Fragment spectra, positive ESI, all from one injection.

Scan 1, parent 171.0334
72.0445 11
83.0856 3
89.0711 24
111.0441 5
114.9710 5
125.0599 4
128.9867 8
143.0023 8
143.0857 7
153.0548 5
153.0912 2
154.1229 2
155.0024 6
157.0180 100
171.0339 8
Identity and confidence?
Reads as calcium adduct ion (CaC7H10NNa+). Estimated probability 0.72. Retention time: 646 s.

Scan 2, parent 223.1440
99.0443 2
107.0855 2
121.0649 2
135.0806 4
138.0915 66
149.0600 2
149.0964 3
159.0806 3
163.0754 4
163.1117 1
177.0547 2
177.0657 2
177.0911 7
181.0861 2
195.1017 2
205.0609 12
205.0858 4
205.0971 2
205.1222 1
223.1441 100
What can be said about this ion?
Ion formula probably C12H19N2O2+. Estimated probability 0.81. Retention time: 643 s.
Peaks:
- 135.0806 C9H11O+
- 138.0915 C8H12NO+
- 149.0964 C10H13O+
- 163.0754 C10H11O2+
- 177.0911 C11H13O2+
- 223.1441 precursor

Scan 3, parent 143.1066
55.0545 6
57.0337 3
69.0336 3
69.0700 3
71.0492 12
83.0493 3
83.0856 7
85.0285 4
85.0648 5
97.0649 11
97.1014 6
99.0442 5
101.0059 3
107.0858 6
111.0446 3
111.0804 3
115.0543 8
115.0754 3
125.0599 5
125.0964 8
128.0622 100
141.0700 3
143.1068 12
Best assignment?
Composition C8H15O2+; not identified further. Retention time: 644 s.

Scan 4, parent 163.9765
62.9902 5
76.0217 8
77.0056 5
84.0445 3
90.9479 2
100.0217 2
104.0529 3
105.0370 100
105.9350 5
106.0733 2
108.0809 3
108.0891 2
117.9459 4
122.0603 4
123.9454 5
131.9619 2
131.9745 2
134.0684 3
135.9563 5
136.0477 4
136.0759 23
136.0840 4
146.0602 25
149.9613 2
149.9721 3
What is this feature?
Reads as inorganic or metal-containing ion. A better scan would help confirm this. Estimated probability 0.78. Retention time: 644 s.

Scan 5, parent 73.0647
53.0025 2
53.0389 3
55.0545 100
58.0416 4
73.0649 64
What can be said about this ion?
C4H9O+; most likely C4H8O as [M+H]+. No structure assigned. Class: Organooxygen compounds. Estimated probability 0.95. Retention time: 646 s.
Peaks:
- 55.0545 C4H7+
- 73.0649 precursor
Structure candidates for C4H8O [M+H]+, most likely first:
- 0.47 Butanone, CCC(C)=O
- 0.11 2-methylpropanal, CC(C)C=O
- 0.42 not listed

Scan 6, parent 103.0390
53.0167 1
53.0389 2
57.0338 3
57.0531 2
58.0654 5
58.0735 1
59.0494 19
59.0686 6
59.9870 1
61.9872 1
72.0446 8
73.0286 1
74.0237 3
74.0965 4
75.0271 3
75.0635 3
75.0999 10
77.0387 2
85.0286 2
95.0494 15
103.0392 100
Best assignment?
C4H7O3+; most likely C4H6O3 as [M+H]+. No structure assigned. Retention time: 641 s.

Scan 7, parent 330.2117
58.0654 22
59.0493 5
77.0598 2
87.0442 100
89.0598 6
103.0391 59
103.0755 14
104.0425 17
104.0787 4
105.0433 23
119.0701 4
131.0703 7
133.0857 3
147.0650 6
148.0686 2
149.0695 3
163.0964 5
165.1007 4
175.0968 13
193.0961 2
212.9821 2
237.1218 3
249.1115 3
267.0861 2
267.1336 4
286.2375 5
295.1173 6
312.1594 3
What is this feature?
Ion formula probably C13H32NO8+. Estimated probability 0.53. Retention time: 646 s.
Peaks:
- 59.0493 C3H7O+
- 87.0442 C4H7O2+
- 89.0598 C4H9O2+
- 103.0391 C4H7O3+
- 103.0755 C5H11O2+
- 119.0701 C5H11O3+
- 131.0703 C6H11O3+
- 147.0650 C6H11O4+
- 163.0964 C7H15O4+
- 175.0968 C8H15O4+

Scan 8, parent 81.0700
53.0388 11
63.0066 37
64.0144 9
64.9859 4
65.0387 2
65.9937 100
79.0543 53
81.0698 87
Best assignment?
Composition C6H9+; not identified further. May be an in-source fragment. Retention time: 648 s.

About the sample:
Mass spectrometer: Q Exactive HF
Preparation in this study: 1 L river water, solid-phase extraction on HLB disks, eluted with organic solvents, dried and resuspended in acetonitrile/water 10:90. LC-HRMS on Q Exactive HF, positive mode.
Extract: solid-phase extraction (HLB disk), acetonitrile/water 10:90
Setting: river, Luxembourg monitoring
Method: LC-HRMS Q Exactive HF, positive mode
Material: river surface water
Study: Occurrence and Distribution of Pharmaceuticals and their Transformation Products in Luxembourgish Surface
MassIVE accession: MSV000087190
